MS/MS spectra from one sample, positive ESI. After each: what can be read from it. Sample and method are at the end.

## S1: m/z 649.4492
131.1068 6 C7H15O2+
177.0882 99
193.1196 37
207.0989 52
223.1300 100
253.1405 64
269.1708 11
283.1523 4
299.1820 10 C14H28NaO5+
369.2252 5
Annotation: Ion formula probably C32H66NaO11+. This ion alone may not settle the call. Estimated probability 0.55. Eluted at 452 s.

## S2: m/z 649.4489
131.1069 5 C7H15O2+
177.0882 95
193.1196 35
207.0988 52
223.1300 100
253.1405 57
269.1718 7 C13H26NaO4+
299.1824 7 C14H28NaO5+
369.2234 6
Annotation: Ion C32H66NaO11+, likely [M+Na]+ of C32H66O11; structure open. This ion alone may not settle the call. Estimated probability 0.76. Eluted at 458 s.

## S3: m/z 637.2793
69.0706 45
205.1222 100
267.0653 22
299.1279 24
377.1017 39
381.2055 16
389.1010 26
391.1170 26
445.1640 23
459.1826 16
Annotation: Small ions: 69.0706 C5H9+. Tentative formulas, best first: C39H41O8+ 0.46. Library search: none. Eluted at 454 s.

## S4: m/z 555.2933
57.0707 9 C4H9+
71.0862 7 C5H11+
85.1018 8 C6H13+
95.0859 11 C7H11+
98.9848 8 H4O4P+
155.0103 100 C3H8O5P+
239.2372 16 C16H31O+
313.2736 72 C19H37O3+
317.0621 7 C9H18O10P+
393.2408 8 C19H38O6P+
Annotation: Probably LPI 16:0, C25H49O12P, as [M+H-H2O]+. Estimated probability 0.72. Eluted at 439 s.

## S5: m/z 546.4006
71.0862 28 C5H11+
85.1017 20 C6H13+
89.0601 84
133.0860 100
165.0917 34 C10H13O2+
177.1126 31
247.2050 25 C17H27O+
291.2310 52 C19H31O2+
403.2319 29 C20H35O8+
529.3735 36 C29H53O8+ loss of NH3
Annotation: [M+NH4]+ of C29H52O8; a weak lead is CCCCCCCCCc1ccc(OCCOCCOCCOCCOCCOCCOCCO)cc1 or something close to it. Class: Benzene and substituted derivatives. Estimated probability 0.52. Eluted at 440 s.
Possible structures for C29H52O8 [M+NH4]+ (probability): CCCCCCCCCc1ccc(OCCOCCOCCOCCOCCOCCOCCO)cc1, p=0.22; CCCCCCC(C)(C)c1ccc(OCCOCCOCCOCCOCCOCCOCCO)cc1, p=0.18; not listed, p=0.60

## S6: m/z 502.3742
71.0862 32 C5H11+
85.1016 27 C6H13+
89.0602 100
121.0648 44 C8H9O+
133.0860 95
165.0911 54 C10H13O2+
177.1120 30
291.2314 57
359.2066 76 C18H31O7+
485.3440 37
Annotation: [M+NH4]+ of C27H48O7; a weak lead is CCCCCCCCCc1ccc(OCCOCCOCCOCCOCCOCCO)cc1 or something close to it. Class: Benzene and substituted derivatives. Estimated probability 0.51. Eluted at 442 s.
Possible structures for C27H48O7 [M+NH4]+ (probability): CCCCCCC(C)(C)c1ccc(OCCOCCOCCOCCOCCOCCO)cc1, p=0.21; CCCCCCCCCc1ccc(OCCOCCOCCOCCOCCOCCO)cc1, p=0.14; not listed, p=0.65

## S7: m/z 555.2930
57.0707 7 C4H9+
71.0862 8 C5H11+
95.0860 10 C7H11+
98.9846 8 H4O4P+
109.1013 7 C8H13+
155.0103 100 C3H8O5P+
239.2367 12 C16H31O+
313.2735 78 C19H37O3+
317.0629 8 C9H18O10P+
393.2416 10 C19H38O6P+
Annotation: Probably LPI 16:0, C25H49O12P, as [M+H-H2O]+. Estimated probability 0.72. Eluted at 453 s.

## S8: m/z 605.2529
107.0495 69 C7H7O+
215.0699 50 C13H11O3+
281.1166 47 C18H17O3+
297.1126 71 C18H17O4+
309.1113 32 C19H17O4+
439.1531 32 C28H23O5+
443.1486 30 C27H23O6+
495.2155 32 C32H31O5+
499.2121 46 C31H31O6+
605.2545 100 precursor
Annotation: Ion C38H37O7+, likely [M+H]+ of C38H36O7; structure open. A better scan would help confirm this. Estimated probability 0.71. Eluted at 461 s.
Possible structures for C38H36O7 [M+H]+ (probability): CC(C)=CC1CC(C)(C=Cc2cc(C=Cc3cc(O)cc(O)c3)ccc2O)Oc2cc(C=Cc3ccc(O)c(O)c3)cc(O)c21, p=0.11; not listed, p=0.89

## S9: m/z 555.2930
95.0858 8 C7H11+
98.9844 7 H4O4P+
155.0103 98 C3H8O5P+
239.2366 14 C16H31O+
313.2733 100 C19H37O3+
317.0628 12 C9H18O10P+
393.2396 14 C19H38O6P+
401.2885 8 C22H41O6+
478.0863 7
537.2814 7 C25H46O10P+ loss of H2O
Annotation: Probably LPI 16:0, C25H49O12P, as [M+H-H2O]+. Estimated probability 0.72. Eluted at 448 s.

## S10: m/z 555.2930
57.0707 9 C4H9+
71.0862 8 C5H11+
85.1017 7 C6H13+
95.0859 9 C7H11+
98.9845 8 H4O4P+
155.0103 100 C3H8O5P+
239.2369 11 C16H31O+
313.2735 83 C19H37O3+
317.0635 9 C9H18O10P+
393.2394 7 C19H38O6P+
Annotation: Probably LPI 16:0, C25H49O12P, as [M+H-H2O]+. Estimated probability 0.72. Eluted at 444 s.

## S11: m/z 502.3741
71.0861 33 C5H11+
89.0602 100
121.0650 36 C8H9O+
133.0859 99
165.0911 45 C10H13O2+
177.1119 34
247.2065 33 C17H27O+
291.2315 62
359.2061 68 C18H31O7+
485.3470 33 C27H49O7+ loss of NH3
Annotation: [M+NH4]+ of C27H48O7; a weak lead is CCCCCCCCCc1ccc(OCCOCCOCCOCCOCCOCCO)cc1 or something close to it. Class: Benzene and substituted derivatives. Estimated probability 0.51. Eluted at 443 s.
Possible structures for C27H48O7 [M+NH4]+ (probability): CCCCCCC(C)(C)c1ccc(OCCOCCOCCOCCOCCOCCO)cc1, p=0.21; CCCCCCCCCc1ccc(OCCOCCOCCOCCOCCOCCO)cc1, p=0.14; not listed, p=0.65

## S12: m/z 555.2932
57.0707 7 C4H9+
71.0862 7 C5H11+
83.0860 6 C6H11+
95.0859 8 C7H11+
98.9845 7 H4O4P+
109.1015 7 C8H13+
155.0103 100 C3H8O5P+
239.2365 14 C16H31O+
313.2735 72 C19H37O3+
317.0634 7 C9H18O10P+
Annotation: Probably LPI 16:0, C25H49O12P, as [M+H-H2O]+. Estimated probability 0.72. Eluted at 443 s.

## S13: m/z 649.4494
131.1069 5 C7H15O2+
177.0882 88
193.1196 32
207.0989 49
223.1300 100
253.1405 63
269.1723 10 C13H26NaO4+
283.1512 5
299.1821 9 C14H28NaO5+
369.2242 5
Annotation: Ion formula probably C32H66NaO11+. This ion alone may not settle the call. Estimated probability 0.51. Eluted at 453 s.

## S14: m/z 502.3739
71.0862 32 C5H11+
85.1017 27 C6H13+
89.0601 100
121.0650 34 C8H9O+
133.0859 81
165.0907 50 C10H13O2+
177.1121 28
291.2316 43
359.2057 63 C18H31O7+
485.3506 34
Annotation: [M+NH4]+ of C27H48O7; a weak lead is CCCCCCCCCc1ccc(OCCOCCOCCOCCOCCOCCO)cc1 or something close to it. Class: Benzene and substituted derivatives. Estimated probability 0.51. Eluted at 444 s.
Possible structures for C27H48O7 [M+NH4]+ (probability): CCCCCCC(C)(C)c1ccc(OCCOCCOCCOCCOCCOCCO)cc1, p=0.21; CCCCCCCCCc1ccc(OCCOCCOCCOCCOCCOCCO)cc1, p=0.14; not listed, p=0.65

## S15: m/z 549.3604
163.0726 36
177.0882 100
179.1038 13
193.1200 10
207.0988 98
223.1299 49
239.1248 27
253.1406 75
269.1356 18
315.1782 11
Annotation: Tentative formulas, best first: C26H54NaO10+ 0.09. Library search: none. Eluted at 458 s.

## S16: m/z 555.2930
95.0858 7 C7H11+
98.9845 8 H4O4P+
155.0103 92 C3H8O5P+
239.2366 14 C16H31O+
313.2734 100 C19H37O3+
317.0629 13 C9H18O10P+
393.2395 12 C19H38O6P+
401.2902 7 C22H41O6+
478.0837 5
537.2845 5 C25H46O10P+ loss of H2O
Annotation: Probably LPI 16:0, C25H49O12P, as [M+H-H2O]+. Estimated probability 0.72. Eluted at 449 s.

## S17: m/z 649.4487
59.0499 5 C3H7O+
131.1066 6 C7H15O2+
177.0882 100
193.1195 40
207.0989 52
223.1300 91
253.1406 52
269.1710 8
299.1834 6 C14H28NaO5+
Annotation: Ion C32H66NaO11+, likely [M+Na]+ of C32H66O11; structure open. This ion alone may not settle the call. Estimated probability 0.77. Eluted at 460 s.

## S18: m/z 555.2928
57.0707 7 C4H9+
71.0861 7 C5H11+
95.0858 10 C7H11+
98.9844 7 H4O4P+
109.1013 7 C8H13+
155.0102 100 C3H8O5P+
239.2365 12 C16H31O+
313.2733 78 C19H37O3+
317.0622 7 C9H18O10P+
393.2382 7
Annotation: Probably LPI 16:0, C25H49O12P, as [M+H-H2O]+. Estimated probability 0.72. Eluted at 445 s.

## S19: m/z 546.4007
71.0862 39 C5H11+
85.1017 23 C6H13+
89.0602 100
133.0860 95
165.0908 28 C10H13O2+
177.1126 38
247.2043 29
291.2325 50 C19H31O2+
403.2320 30 C20H35O8+
529.3724 39 C29H53O8+ loss of NH3
Annotation: [M+NH4]+ of C29H52O8; best candidate, uncertain: CCCCCCCCCc1ccc(OCCOCCOCCOCCOCCOCCOCCO)cc1. Class: Phenol ethers. Estimated probability 0.55. Eluted at 441 s.
Possible structures for C29H52O8 [M+NH4]+ (probability): CCCCCCCCCc1ccc(OCCOCCOCCOCCOCCOCCOCCO)cc1, p=0.55; CCCCCCC(C)(C)c1ccc(OCCOCCOCCOCCOCCOCCOCCO)cc1, p=0.09; CCC(C)CCC(CC)c1ccc(OCCOCCOCCOCCOCCOCCOCCO)cc1, p=0.04; not listed, p=0.32

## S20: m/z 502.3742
71.0862 34 C5H11+
89.0602 98
121.0651 32 C8H9O+
133.0860 100
165.0910 45 C10H13O2+
177.1118 28
209.1175 24 C12H17O3+
291.2315 50
359.2068 65 C18H31O7+
485.3459 36 C27H49O7+ loss of NH3
Annotation: [M+NH4]+ of C27H48O7; a weak lead is CCCCCCCCCc1ccc(OCCOCCOCCOCCOCCOCCO)cc1 or something close to it. Class: Benzene and substituted derivatives. Estimated probability 0.51. Eluted at 441 s.
Possible structures for C27H48O7 [M+NH4]+ (probability): CCCCCCC(C)(C)c1ccc(OCCOCCOCCOCCOCCOCCO)cc1, p=0.21; CCCCCCCCCc1ccc(OCCOCCOCCOCCOCCOCCO)cc1, p=0.14; not listed, p=0.65

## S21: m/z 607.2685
69.0705 64 C5H9+
175.1116 100 C12H15O+
243.0650 26 C14H11O4+
267.0652 23 C16H11O4+
299.1276 53 C18H19O4+
351.1951 27 C23H27O3+
377.1016 57 C22H17O6+
389.1022 25 C23H17O6+
429.1697 22 C27H25O5+
445.1641 36 C27H25O6+
Annotation: Ion C38H39O7+, likely [M+H]+ of C38H38O7; structure open. A better scan would help confirm this. Estimated probability 0.87. Eluted at 451 s.

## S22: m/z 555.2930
95.0859 7 C7H11+
98.9846 7 H4O4P+
109.1015 4 C8H13+
155.0103 100 C3H8O5P+
239.2362 15 C16H31O+
313.2734 99 C19H37O3+
317.0620 11 C9H18O10P+
393.2397 14 C19H38O6P+
401.2897 8 C22H41O6+
537.2831 8 C25H46O10P+ loss of H2O
Annotation: Probably LPI 16:0, C25H49O12P, as [M+H-H2O]+. Estimated probability 0.72. Eluted at 450 s.

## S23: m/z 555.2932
57.0707 8 C4H9+
71.0862 10 C5H11+
95.0859 8 C7H11+
98.9846 9 H4O4P+
155.0104 100 C3H8O5P+
239.2368 13 C16H31O+
313.2735 74 C19H37O3+
317.0637 7 C9H18O10P+
393.2399 7 C19H38O6P+
401.2893 7 C22H41O6+
Annotation: Probably LPI 16:0, C25H49O12P, as [M+H-H2O]+. Estimated probability 0.72. Eluted at 442 s.

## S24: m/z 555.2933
57.0707 9 C4H9+
71.0863 7 C5H11+
95.0859 10 C7H11+
98.9845 6 H4O4P+
109.1014 7 C8H13+
155.0104 100 C3H8O5P+
239.2373 14 C16H31O+
313.2736 80 C19H37O3+
317.0633 9 C9H18O10P+
393.2392 5 C19H38O6P+
Annotation: Probably LPI 16:0, C25H49O12P, as [M+H-H2O]+. Estimated probability 0.72. Eluted at 440 s.

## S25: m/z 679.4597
131.1065 5 C7H15O2+
177.0883 83
193.1195 32
207.0988 43
223.1300 100
253.1404 66
269.1726 10 C13H26NaO4+
283.1517 8
299.1820 15 C14H28NaO5+
369.2236 5
Annotation: [M+Na]+ of C33H68O12, probably PPG (11), CC(O)COC(C)COC(C)COC(C)COC(C)COC(C)COC(C)COC(C)COC(C)COC(C)COC(C)CO. This ion alone may not settle the call. Estimated probability 0.74. Eluted at 463 s.

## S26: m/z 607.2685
69.0706 58 C5H9+
175.1118 100 C12H15O+
299.1277 56 C18H19O4+
351.1957 28 C23H27O3+
373.1074 28 C23H17O5+
377.1011 53 C22H17O6+
389.1006 31 C23H17O6+
429.1729 27
445.1626 28
607.2701 24 precursor
Annotation: Ion C38H39O7+, likely [M+H]+ of C38H38O7; structure open. A better scan would help confirm this. Estimated probability 0.87. Eluted at 452 s.

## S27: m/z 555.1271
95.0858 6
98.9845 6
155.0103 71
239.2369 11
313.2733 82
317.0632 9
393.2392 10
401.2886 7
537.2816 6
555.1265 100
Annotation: Small ions: 95.0858 C7H11+. Formula: undetermined. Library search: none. Eluted at 448 s.

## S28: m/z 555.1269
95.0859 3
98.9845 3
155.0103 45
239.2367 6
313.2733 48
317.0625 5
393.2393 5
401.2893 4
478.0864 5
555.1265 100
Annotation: Small ions: 95.0859 C7H11+. Formula: undetermined. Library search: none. Eluted at 447 s.

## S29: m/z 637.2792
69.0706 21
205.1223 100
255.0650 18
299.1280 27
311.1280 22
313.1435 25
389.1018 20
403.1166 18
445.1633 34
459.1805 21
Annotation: Small ions: 69.0706 C5H9+. Tentative formulas, best first: C39H41O8+ 0.46. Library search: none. Eluted at 458 s.

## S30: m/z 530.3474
85.0653 6 C5H9O+
111.0807 6 C7H11O+
127.0754 4 C7H11O2+
133.1012 100 C10H13+
149.0961 21 C10H13O+
153.0910 9 C9H13O2+
171.1014 26 C9H15O3+
189.1120 25 C9H17O4+
485.2900 5 C29H41O6+ loss of C2H7N
Annotation: Ion C31H48NO6+, likely [M+NH4]+ of C31H44O6; structure open. Class: Benzene and substituted derivatives. Estimated probability 0.90. Eluted at 464 s.

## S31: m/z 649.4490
131.1068 5 C7H15O2+
177.0883 94
193.1196 34
207.0988 53
223.1301 100
253.1406 59
269.1716 9 C13H26NaO4+
283.1506 4
299.1824 8 C14H28NaO5+
369.2247 6
Annotation: Ion formula probably C32H66NaO11+. This ion alone may not settle the call. Estimated probability 0.56. Eluted at 457 s.

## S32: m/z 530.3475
85.0653 8 C5H9O+
111.0807 6 C7H11O+
133.1012 100 C10H13+
149.0961 20 C10H13O+
153.0908 9 C9H13O2+
171.1015 26 C9H15O3+
189.1120 25 C9H17O4+
485.2902 5 C29H41O6+ loss of C2H7N
Annotation: Ion C31H48NO6+, likely [M+NH4]+ of C31H44O6; structure open. Class: Benzene and substituted derivatives. Estimated probability 0.90. Eluted at 463 s.

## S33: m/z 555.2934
57.0707 8 C4H9+
71.0862 10 C5H11+
83.0860 6 C6H11+
95.0860 8 C7H11+
98.9846 9 H4O4P+
109.1015 7 C8H13+
155.0104 100 C3H8O5P+
239.2371 12 C16H31O+
313.2736 79 C19H37O3+
317.0632 6 C9H18O10P+
Annotation: Probably LPI 16:0, C25H49O12P, as [M+H-H2O]+. Estimated probability 0.72. Eluted at 440 s.

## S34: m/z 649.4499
131.1067 5 C7H15O2+
177.0882 100
193.1195 38
207.0988 60
223.1300 99
253.1405 51
269.1718 6 C13H26NaO4+
299.1828 7 C14H28NaO5+
369.2250 6
Annotation: Ion C32H66NaO11+, likely [M+Na]+ of C32H66O11; structure open. This ion alone may not settle the call. Estimated probability 0.73. Eluted at 459 s.

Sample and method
Species named by the depositors: Viridiplantae
Instrument: Orbitrap Fusion
Sample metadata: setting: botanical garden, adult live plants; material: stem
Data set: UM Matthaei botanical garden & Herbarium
